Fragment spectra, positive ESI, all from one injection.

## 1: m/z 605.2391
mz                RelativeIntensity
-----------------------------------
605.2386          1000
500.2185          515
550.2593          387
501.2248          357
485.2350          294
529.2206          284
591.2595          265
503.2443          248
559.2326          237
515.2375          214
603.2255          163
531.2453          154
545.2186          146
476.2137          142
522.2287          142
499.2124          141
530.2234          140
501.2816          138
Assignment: Best ion formula, uncertain: C35H33N4O6+. This scan alone may not settle the call. tR 8.2 min.

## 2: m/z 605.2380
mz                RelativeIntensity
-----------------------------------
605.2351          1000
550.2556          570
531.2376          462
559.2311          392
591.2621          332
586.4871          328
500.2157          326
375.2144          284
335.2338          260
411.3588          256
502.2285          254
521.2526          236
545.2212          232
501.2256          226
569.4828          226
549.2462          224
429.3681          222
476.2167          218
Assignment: Best ion formula, uncertain: C35H33N4O6+. This scan alone may not settle the call. tR 8.2 min.

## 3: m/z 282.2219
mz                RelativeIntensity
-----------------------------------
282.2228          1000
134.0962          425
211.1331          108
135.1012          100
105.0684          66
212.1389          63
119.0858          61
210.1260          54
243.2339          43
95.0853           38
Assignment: Ion C20H28N+, likely [M+H]+ of C20H27N; structure open. Likely class: Benzene and substituted derivatives. This scan alone may not settle the call. tR 8.4 min.
Possible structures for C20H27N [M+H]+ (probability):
- 0.29 N-phenyl-4-(2,4,4-trimethylpentan-2-yl)aniline, CC(C)(C)CC(C)(C)c1ccc(Nc2ccccc2)cc1
- 0.03 DBDPA, CC(C)(C)c1ccc(Nc2ccc(C(C)(C)C)cc2)cc1
- 0.68 something else
Peaks:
- 282.2228 precursor
- 210.1260 C15H16N+ (C5H12 lost)
- 134.0962 C9H12N+ (C11H16 lost)
- 119.0858 C9H11+ (C11H17N lost)
- 95.0853 C7H11+ (C13H17N lost)

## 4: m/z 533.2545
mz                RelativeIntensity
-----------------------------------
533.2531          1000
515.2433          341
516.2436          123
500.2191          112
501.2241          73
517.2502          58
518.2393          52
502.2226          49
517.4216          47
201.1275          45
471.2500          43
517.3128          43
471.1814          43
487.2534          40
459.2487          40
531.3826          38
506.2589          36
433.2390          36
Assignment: Best ion formula, uncertain: C33H33N4O3+. This scan alone may not settle the call. tR 8.6 min.

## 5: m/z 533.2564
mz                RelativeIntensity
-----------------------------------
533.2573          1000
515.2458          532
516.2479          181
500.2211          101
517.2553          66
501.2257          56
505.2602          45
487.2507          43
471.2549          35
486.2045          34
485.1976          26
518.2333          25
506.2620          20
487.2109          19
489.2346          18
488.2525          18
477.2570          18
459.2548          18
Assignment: Ion C33H33N4O3+, likely [M+H]+ of C33H32N4O3; structure open. Likely class: Tetrapyrroles and derivatives. tR 8.7 min.
Peaks:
- 533.2573 precursor
- 515.2458 C33H31N4O2+ (H2O lost)
- 505.2602 C32H33N4O2+ (CO lost)
- 501.2257 C32H29N4O2+ (CH4O lost)
- 500.2211 C32H28N4O2+•
- 487.2507 C32H31N4O+ (CH2O2 lost)
- 485.1976 C31H25N4O2+ (C2H8O lost)
- 471.2549 C32H31N4+ (CH2O3 lost)

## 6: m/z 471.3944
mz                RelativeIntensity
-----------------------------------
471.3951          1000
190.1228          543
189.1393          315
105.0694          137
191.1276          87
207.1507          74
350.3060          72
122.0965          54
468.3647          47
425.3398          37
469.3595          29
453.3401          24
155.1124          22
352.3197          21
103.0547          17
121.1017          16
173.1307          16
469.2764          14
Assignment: Ion C30H51N2O2+, likely [M+H]+ of C30H50N2O2; structure open. tR 8.7 min.
Possible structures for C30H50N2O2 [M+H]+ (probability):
- 0.19 CCCCCCCCC=CCCCCCCCC(=O)NCCCC(=O)NCCc1ccccc1 (in silico)
- 0.81 something else
Peaks:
- 471.3951 precursor
- 425.3398 C29H45O2+ (CH6N2 lost)
- 350.3060 C22H40NO2+ (C8H11N lost)
- 190.1228 C12H16NO+
- 189.1393 C12H17N2+
- 122.0965 C8H12N+
- 105.0694 C8H9+

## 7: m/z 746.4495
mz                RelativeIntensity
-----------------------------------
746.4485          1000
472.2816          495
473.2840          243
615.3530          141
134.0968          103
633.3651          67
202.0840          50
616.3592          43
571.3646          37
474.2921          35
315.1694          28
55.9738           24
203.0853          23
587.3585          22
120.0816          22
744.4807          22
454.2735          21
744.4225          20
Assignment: Low-mass fragments fit 134.0968 C9H12N+. Ranked ion formulas (unconfirmed): C41H64NO11+ (87% of fragment height). tR 8.7 min.

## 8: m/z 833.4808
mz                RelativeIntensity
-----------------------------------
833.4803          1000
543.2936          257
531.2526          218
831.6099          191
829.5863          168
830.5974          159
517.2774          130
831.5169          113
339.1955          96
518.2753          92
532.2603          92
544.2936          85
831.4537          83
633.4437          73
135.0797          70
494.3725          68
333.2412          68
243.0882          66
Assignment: No confident match or formula. tR 8.7 min.

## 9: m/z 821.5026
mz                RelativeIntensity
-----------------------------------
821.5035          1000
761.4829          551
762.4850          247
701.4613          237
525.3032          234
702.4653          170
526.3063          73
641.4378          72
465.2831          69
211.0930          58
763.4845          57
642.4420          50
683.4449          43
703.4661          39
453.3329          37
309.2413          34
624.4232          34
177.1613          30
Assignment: Best ion formula, uncertain: C43H74NaO13+. tR 8.8 min.
Possible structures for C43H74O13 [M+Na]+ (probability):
- 0.09 CCCC(CC(C)=CC(O)C(C)C1CC(O)CCCCC(C)CCC(OC(C)=O)CC(OC(C)=O)CC(OC(C)=O)CCC(C)C(O)C(C)C(=O)O1)OC(C)=O (in silico)
- 0.08 COC(C(CC(OC(C)=O)C(C)C(CCC(C)C1OC2(CCC(C)C(CCC(C)C(C)OC(C)=O)O2)CCC1C)OC(C)=O)OC(C)=O)C(OC(C)=O)C(C)C
- 0.83 something else
Peaks:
- 821.5035 precursor
- 683.4449 C39H64NaO8+ (C4H10O5 lost)
- 641.4378 C37H62NaO7+ (C6H12O6 lost)
- 211.0930 C9H16NaO4+

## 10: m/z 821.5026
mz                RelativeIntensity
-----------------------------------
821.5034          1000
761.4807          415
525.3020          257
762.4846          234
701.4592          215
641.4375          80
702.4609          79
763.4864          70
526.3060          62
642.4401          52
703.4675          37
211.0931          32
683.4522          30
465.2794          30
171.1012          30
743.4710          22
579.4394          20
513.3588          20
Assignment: Best ion formula, uncertain: C43H74NaO13+. tR 8.9 min.
Possible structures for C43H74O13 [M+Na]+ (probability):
- 0.09 CCCC(CC(C)=CC(O)C(C)C1CC(O)CCCCC(C)CCC(OC(C)=O)CC(OC(C)=O)CC(OC(C)=O)CCC(C)C(O)C(C)C(=O)O1)OC(C)=O (in silico)
- 0.08 COC(C(CC(OC(C)=O)C(C)C(CCC(C)C1OC2(CCC(C)C(CCC(C)C(C)OC(C)=O)O2)CCC1C)OC(C)=O)OC(C)=O)C(OC(C)=O)C(C)C
- 0.83 something else
Peaks:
- 821.5034 precursor
- 762.4846 C41H71NaO11+•
- 761.4807 C41H70NaO11+ (C2H4O2 lost)
- 641.4375 C37H62NaO7+ (C6H12O6 lost)
- 579.4394 C36H60NaO4+
- 513.3588 C32H49O5+
- 465.2794 C24H42NaO7+
- 211.0931 C9H16NaO4+
- 171.1012 C9H15O3+

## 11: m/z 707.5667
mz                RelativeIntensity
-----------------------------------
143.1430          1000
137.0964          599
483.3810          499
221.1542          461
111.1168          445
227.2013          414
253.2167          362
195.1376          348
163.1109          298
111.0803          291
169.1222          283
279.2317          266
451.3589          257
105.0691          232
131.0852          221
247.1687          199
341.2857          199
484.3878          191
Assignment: Low-mass fragments fit 137.0964 C9H13O+, 131.0852 C10H11+, 111.1168 C8H15+, 105.0691 C8H9+. tR 8.9 min.

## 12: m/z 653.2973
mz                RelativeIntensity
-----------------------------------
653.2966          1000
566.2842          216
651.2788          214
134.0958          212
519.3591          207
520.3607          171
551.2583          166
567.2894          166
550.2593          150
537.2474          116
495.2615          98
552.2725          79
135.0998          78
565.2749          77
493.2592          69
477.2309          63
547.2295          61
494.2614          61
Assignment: Best ion formula, uncertain: C37H41N4O7+. This scan alone may not settle the call. tR 8.9 min.
Peaks:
- 653.2966 precursor
- 551.2583 C30H37N3O7+•
- 550.2593 C35H36NO5+ (C2H5N3O2 lost)
- 547.2295 C30H33N3O7+•
- 537.2474 C32H33N4O4+ (C5H8O3 lost)
- 134.0958 C9H12N+

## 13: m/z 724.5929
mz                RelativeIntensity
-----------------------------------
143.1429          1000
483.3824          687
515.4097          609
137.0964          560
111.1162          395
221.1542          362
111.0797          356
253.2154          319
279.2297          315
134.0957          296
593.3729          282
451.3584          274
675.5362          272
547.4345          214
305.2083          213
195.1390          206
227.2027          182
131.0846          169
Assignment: Low-mass fragments fit 137.0964 C9H13O+, 134.0957 C9H12N+, 111.1162 C8H15+. tR 8.9 min.

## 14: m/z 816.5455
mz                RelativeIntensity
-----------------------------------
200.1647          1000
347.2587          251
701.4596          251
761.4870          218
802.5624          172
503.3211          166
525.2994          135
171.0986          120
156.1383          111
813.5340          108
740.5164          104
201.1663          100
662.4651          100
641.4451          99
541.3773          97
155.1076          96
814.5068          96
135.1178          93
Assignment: Unassigned. tR 8.9 min.

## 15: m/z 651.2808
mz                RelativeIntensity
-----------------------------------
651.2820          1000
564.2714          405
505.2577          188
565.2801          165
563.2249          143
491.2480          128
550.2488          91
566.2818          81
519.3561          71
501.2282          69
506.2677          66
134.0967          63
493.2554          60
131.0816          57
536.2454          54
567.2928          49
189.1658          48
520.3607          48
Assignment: Losses from the precursor: C3H2O3 to 565.2801. Low-mass fragments fit 134.0967 C9H12N+. tR 8.9 min.

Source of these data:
Organism: Cyanobacteria
Instrument: maXis
Dataset: Cyanobacteria Plate 32 33 34
